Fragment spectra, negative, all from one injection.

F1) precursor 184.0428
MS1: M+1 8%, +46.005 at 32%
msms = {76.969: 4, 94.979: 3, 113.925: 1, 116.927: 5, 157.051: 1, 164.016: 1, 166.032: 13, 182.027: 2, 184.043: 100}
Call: Neutral losses: H2O to 166.032. tR 12.8 min. CE 30.

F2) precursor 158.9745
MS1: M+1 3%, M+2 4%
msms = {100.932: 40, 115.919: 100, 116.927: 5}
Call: Reads as inorganic or metal-containing ion. Estimated probability 0.80. tR 12.9 min. CE 30.

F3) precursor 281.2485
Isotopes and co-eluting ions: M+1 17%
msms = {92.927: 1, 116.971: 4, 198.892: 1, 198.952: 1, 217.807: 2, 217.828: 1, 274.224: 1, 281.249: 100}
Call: Reads as inorganic or metal-containing ion. A better scan would help confirm this. Estimated probability 0.78. tR 13.0 min. CE 30.

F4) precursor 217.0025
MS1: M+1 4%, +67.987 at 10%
msms = {115.920: 2, 132.981: (4, "C3H2ClN2O2- (loss of C4H4O2)"), 158.974: 3, 174.992: (100, "C5H4ClN2O3- (loss of C2H2O)"), 175.027: 3, 211.794: 2, 217.003: (86, "C7H6ClN2O4- (precursor)")}
Call: Best ion formula, uncertain: C7H6ClN2O4-. A better scan would help confirm this. Estimated probability 0.71. tR 12.9 min. CE 30.

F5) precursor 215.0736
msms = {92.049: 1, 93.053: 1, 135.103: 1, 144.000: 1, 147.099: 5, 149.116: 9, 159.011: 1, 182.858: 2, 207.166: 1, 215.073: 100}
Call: Neutral losses: C4H8 to 159.011. tR 12.8 min. CE 30.

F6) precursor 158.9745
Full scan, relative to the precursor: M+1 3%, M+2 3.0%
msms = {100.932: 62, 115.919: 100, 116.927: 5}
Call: Reads as inorganic or metal-containing ion. Estimated probability 0.80. tR 12.8 min. CE 30.

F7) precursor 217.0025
msms = {115.919: 3, 174.992: (100, "C5H4ClN2O3- (loss of C2H2O)"), 217.002: (75, "C7H6ClN2O4- (precursor)")}
Call: Best ion formula, uncertain: C7H6ClN2O4-. Estimated probability 0.73. tR 12.9 min. CE 30.

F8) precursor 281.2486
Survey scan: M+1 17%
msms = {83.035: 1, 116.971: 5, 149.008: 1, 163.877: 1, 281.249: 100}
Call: Reads as inorganic or metal-containing ion. A better scan would help confirm this. Estimated probability 0.78. tR 12.8 min. CE 30.

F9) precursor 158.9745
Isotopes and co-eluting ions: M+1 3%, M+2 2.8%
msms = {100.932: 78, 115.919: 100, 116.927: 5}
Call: Reads as inorganic or metal-containing ion. Estimated probability 0.80. tR 12.7 min. CE 30.

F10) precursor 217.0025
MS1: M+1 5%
msms = {115.919: 6, 132.981: 2, 174.992: (100, "C5H4ClN2O3- (loss of C2H2O)"), 175.028: 3, 217.003: (83, "C7H6ClN2O4- (precursor)")}
Call: Best ion formula, uncertain: C7H6ClN2O4-. A better scan would help confirm this. Estimated probability 0.71. tR 13.0 min. CE 30.

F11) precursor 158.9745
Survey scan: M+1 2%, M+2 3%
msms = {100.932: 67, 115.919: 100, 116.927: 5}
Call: Reads as inorganic or metal-containing ion. Estimated probability 0.80. tR 12.8 min. CE 30.

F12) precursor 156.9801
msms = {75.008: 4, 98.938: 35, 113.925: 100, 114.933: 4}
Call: Reads as inorganic or metal-containing ion. Estimated probability 0.80. tR 12.8 min. CE 30.

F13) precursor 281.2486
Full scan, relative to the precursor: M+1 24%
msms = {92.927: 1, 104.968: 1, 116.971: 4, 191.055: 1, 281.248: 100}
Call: Reads as inorganic or metal-containing ion. A better scan would help confirm this. Estimated probability 0.78. tR 12.8 min. CE 30.

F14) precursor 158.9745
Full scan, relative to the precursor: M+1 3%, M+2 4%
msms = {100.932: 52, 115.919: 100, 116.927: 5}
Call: Reads as inorganic or metal-containing ion. Estimated probability 0.80. tR 12.9 min. CE 30.

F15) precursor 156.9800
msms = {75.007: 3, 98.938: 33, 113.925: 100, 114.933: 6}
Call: Reads as inorganic or metal-containing ion. Estimated probability 0.80. The spectrum may be mixed. tR 12.8 min. CE 30.

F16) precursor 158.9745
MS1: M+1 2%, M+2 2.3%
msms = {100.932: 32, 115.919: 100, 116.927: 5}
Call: Reads as inorganic or metal-containing ion. Estimated probability 0.80. tR 13.0 min. CE 30.

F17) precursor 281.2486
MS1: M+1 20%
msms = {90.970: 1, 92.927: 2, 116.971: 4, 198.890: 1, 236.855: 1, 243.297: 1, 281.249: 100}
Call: Reads as inorganic or metal-containing ion. Estimated probability 0.80. tR 13.0 min. CE 30.

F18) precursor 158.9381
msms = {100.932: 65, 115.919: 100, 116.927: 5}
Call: Reads as inorganic or metal-containing ion. Estimated probability 0.80. The spectrum may be mixed. tR 12.8 min. CE 30.

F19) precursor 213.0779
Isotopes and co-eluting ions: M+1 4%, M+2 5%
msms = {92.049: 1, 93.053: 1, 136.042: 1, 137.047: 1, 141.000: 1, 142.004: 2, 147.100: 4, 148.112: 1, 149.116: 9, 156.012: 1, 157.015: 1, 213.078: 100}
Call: Neutral losses: C4H8 to 157.015. tR 12.8 min. CE 30.

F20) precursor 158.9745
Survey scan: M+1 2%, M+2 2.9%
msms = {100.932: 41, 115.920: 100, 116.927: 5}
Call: Reads as inorganic or metal-containing ion. Estimated probability 0.80. tR 12.9 min. CE 30.

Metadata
Organism: Homo sapiens
Instrument: Thermo Q Exactive HF hybrid Orbitrap
Time: 6 days
Material: iPSC-derived cardiomyocytes
Mass range: lowmz
Treatment: fatty acid supplementation
Genotype: HADHA mutant
Method: reversed phase C18, negative mode
Dataset: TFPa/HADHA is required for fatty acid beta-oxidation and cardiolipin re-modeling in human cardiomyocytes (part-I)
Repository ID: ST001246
